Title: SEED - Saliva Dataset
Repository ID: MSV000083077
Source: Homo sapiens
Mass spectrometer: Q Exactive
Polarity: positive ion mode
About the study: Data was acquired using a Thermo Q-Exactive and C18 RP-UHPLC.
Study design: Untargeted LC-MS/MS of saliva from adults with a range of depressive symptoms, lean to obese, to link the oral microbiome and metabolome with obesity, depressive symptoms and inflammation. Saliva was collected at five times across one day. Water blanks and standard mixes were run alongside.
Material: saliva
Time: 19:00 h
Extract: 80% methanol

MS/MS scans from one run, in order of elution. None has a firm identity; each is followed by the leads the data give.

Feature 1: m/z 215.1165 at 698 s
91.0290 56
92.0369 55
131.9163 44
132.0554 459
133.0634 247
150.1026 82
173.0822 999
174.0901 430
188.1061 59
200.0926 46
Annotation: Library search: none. Formula: undetermined. By mass alone: 91.0290 C5H3N2+.

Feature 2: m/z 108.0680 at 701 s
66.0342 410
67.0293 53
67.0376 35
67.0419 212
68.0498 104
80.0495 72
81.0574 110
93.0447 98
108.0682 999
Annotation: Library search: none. Formula: undetermined. Losses from the precursor: HCN to 81.0574. By mass alone: 93.0447 C5H5N2+, 80.0495 C5H6N+, 68.0498 C4H6N+, 67.0293 C3H3N2+, 66.0342 C4H4N+.

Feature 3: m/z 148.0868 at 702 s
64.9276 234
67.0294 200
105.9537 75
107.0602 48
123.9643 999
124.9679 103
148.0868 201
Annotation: Ion formula probably C8H10N3+. Much of the strong signal is not assigned to this ion.

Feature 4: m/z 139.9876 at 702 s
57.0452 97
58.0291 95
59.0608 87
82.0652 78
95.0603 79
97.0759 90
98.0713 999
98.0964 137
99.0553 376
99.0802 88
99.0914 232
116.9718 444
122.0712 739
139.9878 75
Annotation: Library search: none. Formula: undetermined.

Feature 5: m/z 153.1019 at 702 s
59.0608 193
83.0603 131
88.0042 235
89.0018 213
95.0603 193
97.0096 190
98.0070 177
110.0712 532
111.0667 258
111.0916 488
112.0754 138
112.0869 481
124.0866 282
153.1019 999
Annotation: Ion formula probably C8H13N2O+.

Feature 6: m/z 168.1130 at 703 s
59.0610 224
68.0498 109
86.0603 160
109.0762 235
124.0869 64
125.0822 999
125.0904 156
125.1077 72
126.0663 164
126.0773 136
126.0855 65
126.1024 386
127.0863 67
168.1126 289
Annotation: Ion formula C8H14N3O+; adduct and structure open.

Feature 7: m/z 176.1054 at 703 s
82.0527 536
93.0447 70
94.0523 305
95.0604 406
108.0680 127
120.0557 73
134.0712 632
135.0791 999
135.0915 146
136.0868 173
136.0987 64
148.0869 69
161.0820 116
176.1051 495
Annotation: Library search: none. Formula: undetermined. By mass alone: 148.0869 C8H10N3+, 136.0868 C7H10N3+, 135.0915 C8H11N2+, 134.0712 C7H8N3+, 120.0557 C6H6N3+.

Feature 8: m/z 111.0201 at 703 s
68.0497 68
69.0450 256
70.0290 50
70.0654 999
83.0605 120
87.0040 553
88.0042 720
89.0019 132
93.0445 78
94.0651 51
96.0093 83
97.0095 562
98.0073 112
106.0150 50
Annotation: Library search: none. Formula: undetermined.

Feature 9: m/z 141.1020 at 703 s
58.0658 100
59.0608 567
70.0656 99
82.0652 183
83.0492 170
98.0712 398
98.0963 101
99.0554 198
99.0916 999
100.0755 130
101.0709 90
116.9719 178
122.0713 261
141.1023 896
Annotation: Ion C7H13N2O+, likely [M+H]+ of C7H12N2O; structure open.
Peaks:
  58.0658 = C3H8N+ loss of C4H5NO
  59.0608 = C2H7N2+ loss of C5H6O
  70.0656 = C4H8N+ loss of C3H5NO
  82.0652 = C5H8N+ loss of C2H5NO
  83.0492 = C5H7O+ loss of C2H6N2
  98.0963 = C6H12N+ loss of HNCO
  99.0554 = C4H7N2O+ loss of C3H6
  99.0916 = C5H11N2+ loss of C2H2O
  100.0755 = C5H10NO+ loss of C2H3N
  101.0709 = C4H9N2O+ loss of C3H4
  141.1023 = C7H13N2O+ precursor

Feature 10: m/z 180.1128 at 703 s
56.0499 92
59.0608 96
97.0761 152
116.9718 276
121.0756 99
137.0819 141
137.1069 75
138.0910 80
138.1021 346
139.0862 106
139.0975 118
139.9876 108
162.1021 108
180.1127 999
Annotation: Ion formula probably C9H14N3O+.
Peaks:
  56.0499 = C3H6N+
  59.0608 = C2H7N2+
  97.0761 = C5H9N2+ loss of C4H5NO
  121.0756 = C7H9N2+ loss of C2H5NO
  137.1069 = C8H13N2+ loss of HNCO
  138.0910 = C8H12NO+ loss of CH2N2
  138.1021 = C7H12N3+ loss of C2H2O
  139.0862 = C7H11N2O+ loss of C2H3N
  162.1021 = C9H12N3+ loss of H2O
  180.1127 = C9H14N3O+ precursor

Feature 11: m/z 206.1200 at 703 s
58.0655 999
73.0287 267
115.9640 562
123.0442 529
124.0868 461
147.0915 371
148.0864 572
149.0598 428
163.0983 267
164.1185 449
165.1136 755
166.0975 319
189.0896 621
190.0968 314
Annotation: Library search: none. Formula: undetermined. By mass alone: 73.0287 C3H5O2+, 58.0655 C3H8N+.

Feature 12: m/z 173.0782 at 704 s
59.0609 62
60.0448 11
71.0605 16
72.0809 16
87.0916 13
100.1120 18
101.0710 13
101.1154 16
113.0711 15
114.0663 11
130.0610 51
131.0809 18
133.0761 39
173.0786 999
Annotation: Ion formula probably C6H14NaO4+. Another ion of the same compound would help confirm this.

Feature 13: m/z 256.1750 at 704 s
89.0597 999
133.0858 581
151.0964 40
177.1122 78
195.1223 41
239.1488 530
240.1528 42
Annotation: [M+NH4]+ of C10H22O6; probably pentaethylene glycol, OCCOCCOCCOCCOCCO or a near isomer. Likely class: Organooxygen compounds.
Peaks:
  89.0597 = C4H9O2+
  133.0858 = C6H13O3+
  151.0964 = C6H15O4+
  177.1122 = C8H17O4+ loss of C2H9NO2
  195.1223 = C8H19O5+ loss of C2H7NO
  239.1488 = C10H23O6+ loss of NH3
Structure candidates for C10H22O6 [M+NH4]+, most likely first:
  pentaethylene glycol, OCCOCCOCCOCCOCCO, p=0.46
  not listed, p=0.54

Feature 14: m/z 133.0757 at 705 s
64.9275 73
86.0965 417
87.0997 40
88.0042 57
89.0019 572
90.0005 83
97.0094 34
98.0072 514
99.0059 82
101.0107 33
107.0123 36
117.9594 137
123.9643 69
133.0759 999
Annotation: Ion formula probably C8H9N2+. May be an in-source fragment. Much of the strong signal is not assigned to this ion.

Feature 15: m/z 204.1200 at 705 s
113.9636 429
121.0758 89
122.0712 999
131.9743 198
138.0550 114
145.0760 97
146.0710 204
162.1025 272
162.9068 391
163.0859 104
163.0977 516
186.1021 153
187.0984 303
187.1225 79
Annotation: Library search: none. Formula: undetermined. By mass alone: 122.0712 C6H8N3+, 121.0758 C7H9N2+.
